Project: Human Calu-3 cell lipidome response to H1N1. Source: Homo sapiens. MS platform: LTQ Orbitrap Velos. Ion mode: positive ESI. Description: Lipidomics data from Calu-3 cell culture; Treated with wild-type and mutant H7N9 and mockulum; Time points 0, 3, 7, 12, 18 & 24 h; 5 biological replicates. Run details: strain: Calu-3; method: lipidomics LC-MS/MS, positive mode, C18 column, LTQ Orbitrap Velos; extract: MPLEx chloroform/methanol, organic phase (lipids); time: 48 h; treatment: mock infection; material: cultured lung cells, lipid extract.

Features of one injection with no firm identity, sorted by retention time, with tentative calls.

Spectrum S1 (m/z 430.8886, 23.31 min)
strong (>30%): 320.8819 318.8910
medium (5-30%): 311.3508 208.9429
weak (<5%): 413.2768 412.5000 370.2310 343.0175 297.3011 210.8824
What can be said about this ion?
Reads as inorganic or metal-containing ion. A better scan would help confirm this. Estimated probability 0.78.

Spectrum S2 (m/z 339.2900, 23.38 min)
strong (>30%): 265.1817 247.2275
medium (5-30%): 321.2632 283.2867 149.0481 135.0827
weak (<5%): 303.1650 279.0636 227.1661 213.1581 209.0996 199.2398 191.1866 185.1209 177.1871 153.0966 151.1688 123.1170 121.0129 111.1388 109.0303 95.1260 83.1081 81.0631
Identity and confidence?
The ion is C21H39O3+. A better scan would help confirm this. Much of the strong signal is not assigned to this ion.

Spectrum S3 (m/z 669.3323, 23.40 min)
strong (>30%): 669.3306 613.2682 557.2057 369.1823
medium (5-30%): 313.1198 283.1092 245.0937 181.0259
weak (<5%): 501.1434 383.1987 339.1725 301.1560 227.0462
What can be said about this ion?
Neutral losses: C4H8 to 613.2682. Candidate ion formulas, none certain: C41H46N2NaO5+ (100% of fragment height).

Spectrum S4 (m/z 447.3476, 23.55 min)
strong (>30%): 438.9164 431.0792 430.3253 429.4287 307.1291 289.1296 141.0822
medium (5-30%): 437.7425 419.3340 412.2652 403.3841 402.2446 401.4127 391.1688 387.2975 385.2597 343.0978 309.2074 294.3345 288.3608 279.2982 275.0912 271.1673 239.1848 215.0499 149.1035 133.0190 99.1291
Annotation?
The ion is C28H47O4+. A better scan would help confirm this. Much of the strong signal is not assigned to this ion.

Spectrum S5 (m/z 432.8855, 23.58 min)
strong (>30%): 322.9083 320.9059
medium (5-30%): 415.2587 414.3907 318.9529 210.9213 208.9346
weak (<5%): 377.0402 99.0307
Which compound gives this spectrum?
Reads as inorganic or metal-containing ion. Estimated probability 0.80.

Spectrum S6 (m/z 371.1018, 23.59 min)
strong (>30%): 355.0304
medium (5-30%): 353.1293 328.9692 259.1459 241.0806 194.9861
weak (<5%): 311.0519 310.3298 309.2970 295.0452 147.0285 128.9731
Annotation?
Reads as siloxane background ion. A better scan would help confirm this. Estimated probability 0.93.

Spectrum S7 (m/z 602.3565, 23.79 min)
strong (>30%): 602.3551 [C34H49N3NaO5+ precursor]
medium (5-30%): 384.1891 [C19H27N3NaO4+] 219.1741 [C15H23O+ from *Cc1cc(C(C)(C)C)c(O)c(C(C)(C)C)c1] 166.0221 [C4H5N3NaO3+]
weak (<5%): 241.1558 [C15H22NaO+]
Annotation?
Likely Cn1c(=O)n(Cc2cc(C(C)(C)C)c(O)c(C(C)(C)C)c2)c(=O)n(Cc2cc(C(C)(C)C)c(O)c(C(C)(C)C)c2)c1=O (C34H49N3O5, [M+Na]+). Likely class: Benzene and substituted derivatives. Estimated probability 0.77.
Ranked candidates for C34H49N3O5 [M+Na]+: Cn1c(=O)n(Cc2cc(C(C)(C)C)c(O)c(C(C)(C)C)c2)c(=O)n(Cc2cc(C(C)(C)C)c(O)c(C(C)(C)C)c2)c1=O, p=0.77 | other, p=0.23

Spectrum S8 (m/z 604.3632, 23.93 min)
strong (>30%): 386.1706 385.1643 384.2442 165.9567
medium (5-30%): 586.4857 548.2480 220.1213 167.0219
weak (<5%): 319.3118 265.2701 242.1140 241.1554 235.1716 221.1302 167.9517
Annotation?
Tentatively Cn1c(=O)n(Cc2cc(C(C)(C)C)c(O)c(C(C)(C)C)c2)c(=O)n(Cc2cc(C(C)(C)C)c(O)c(C(C)(C)C)c2)c1=O (C34H49N3O5, [M+Na]+). The selected precursor is its M+2 isotope peak. Estimated probability 0.63.

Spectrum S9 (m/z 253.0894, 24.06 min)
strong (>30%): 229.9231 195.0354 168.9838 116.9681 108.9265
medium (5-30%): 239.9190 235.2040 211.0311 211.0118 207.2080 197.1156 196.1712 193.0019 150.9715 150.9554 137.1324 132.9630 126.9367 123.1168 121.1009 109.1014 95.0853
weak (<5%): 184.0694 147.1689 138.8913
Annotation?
By mass alone: 123.1168 C9H15+, 121.1009 C9H13+, 109.1014 C8H13+, 95.0853 C7H11+.

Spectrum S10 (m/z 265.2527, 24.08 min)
strong (>30%): 265.2516 [C18H33O+ precursor] 223.9779 222.9763
medium (5-30%): 247.2419 [C18H31+] 224.9783 149.1323 [C11H17+] 135.1167 [C10H15+] 123.1168 [C9H15+] 121.1012 [C9H13+] 111.1168 [C8H15+] 109.1012 [C8H13+] 97.1012 [C7H13+] 95.0856 [C7H11+]
weak (<5%): 207.1243 191.1797 177.1629 165.1635 [C12H21+] 163.1479 [C12H19+] 153.1273 151.1480 [C11H19+] 139.1117 [C9H15O+] 137.1323 [C10H17+] 125.0961 [C8H13O+] 111.0805 [C7H11O+] 107.0856 [C8H11+] 99.0806 97.0648 [C6H9O+] 93.0700
What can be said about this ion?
The ion is C18H33O+. Likely class: Fatty Acyls. Estimated probability 1.00.

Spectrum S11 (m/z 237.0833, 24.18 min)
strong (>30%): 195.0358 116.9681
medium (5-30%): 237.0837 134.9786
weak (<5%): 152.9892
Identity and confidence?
Reads as calcium adduct ion (CaC8H21O3S+). Estimated probability 0.93.

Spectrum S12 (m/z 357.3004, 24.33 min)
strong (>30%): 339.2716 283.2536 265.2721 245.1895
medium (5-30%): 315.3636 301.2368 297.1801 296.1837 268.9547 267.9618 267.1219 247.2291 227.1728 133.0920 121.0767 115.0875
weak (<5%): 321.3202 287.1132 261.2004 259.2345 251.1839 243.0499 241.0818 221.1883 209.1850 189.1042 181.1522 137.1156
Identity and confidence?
The ion is C21H41O4+. A better scan would help confirm this. Much of the strong signal is not assigned to this ion.

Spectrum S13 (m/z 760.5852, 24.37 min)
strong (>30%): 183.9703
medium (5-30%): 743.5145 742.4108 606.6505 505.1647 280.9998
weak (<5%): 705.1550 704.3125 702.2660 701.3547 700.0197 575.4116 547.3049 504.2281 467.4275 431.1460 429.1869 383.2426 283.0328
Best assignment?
Ion formula probably C42H83NO8P+. A better scan would help confirm this. Much of the strong signal is not assigned to this ion.

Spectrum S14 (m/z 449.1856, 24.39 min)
strong (>30%): 243.0182 [C6H13O6P2+] 147.0206 [C5H8O3P+] 117.0102
medium (5-30%): 417.1589 [C19H31O6P2+] 361.0967 [C15H23O6P2+] 353.1883 [C19H30O4P+] 323.1772 [C18H28O3P+] 215.0832 [C10H16O3P+] 213.0075 [C5H11O5P2+] 197.0573 179.0468 [C6H12O4P+] 165.0311 [C5H10O4P+] 159.0205 [C6H8O3P+] 149.0362 [C5H10O3P+] 97.0050 [CH6O3P+]
weak (<5%): 449.1843 [C20H35O7P2+ precursor] 387.1481 371.1985 331.0870 229.0031 211.0515 [C10H12O3P+] 210.9919 [C5H9O5P2+]
Annotation?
Ion formula probably C20H35O7P2+. Estimated probability 0.58.

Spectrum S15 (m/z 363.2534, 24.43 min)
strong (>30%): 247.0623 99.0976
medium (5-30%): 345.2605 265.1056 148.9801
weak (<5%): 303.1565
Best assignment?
The ion is C22H35O4+. A better scan would help confirm this. Much of the strong signal is not assigned to this ion.

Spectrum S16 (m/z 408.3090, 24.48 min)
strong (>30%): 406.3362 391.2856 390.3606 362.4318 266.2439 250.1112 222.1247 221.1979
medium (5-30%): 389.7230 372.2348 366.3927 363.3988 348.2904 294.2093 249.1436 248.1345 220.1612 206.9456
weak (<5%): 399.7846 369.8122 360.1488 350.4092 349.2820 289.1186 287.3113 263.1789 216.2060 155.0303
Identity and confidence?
Ion formula probably C22H43NNaO4+. A better scan would help confirm this. Much of the strong signal is not assigned to this ion.

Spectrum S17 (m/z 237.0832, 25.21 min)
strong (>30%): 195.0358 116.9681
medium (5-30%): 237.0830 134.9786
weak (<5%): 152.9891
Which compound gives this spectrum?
Reads as calcium adduct ion (CaC8H21O3S+). Estimated probability 0.93.

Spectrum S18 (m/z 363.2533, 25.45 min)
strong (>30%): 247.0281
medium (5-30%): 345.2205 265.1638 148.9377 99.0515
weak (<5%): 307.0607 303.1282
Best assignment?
Ion formula probably C22H35O4+. A better scan would help confirm this. Much of the strong signal is not assigned to this ion.

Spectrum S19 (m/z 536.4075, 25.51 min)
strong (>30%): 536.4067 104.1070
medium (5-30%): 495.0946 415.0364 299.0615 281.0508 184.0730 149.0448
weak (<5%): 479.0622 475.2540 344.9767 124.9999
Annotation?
Candidate ion formulas, none certain: C28H59NO6P+ (57% of fragment height). The first would be C28H58NO6P as [M+H]+. If C28H59NO6P+: main product ions: 184.0730 C5H15NO4P+, 104.1070 C5H14NO+.
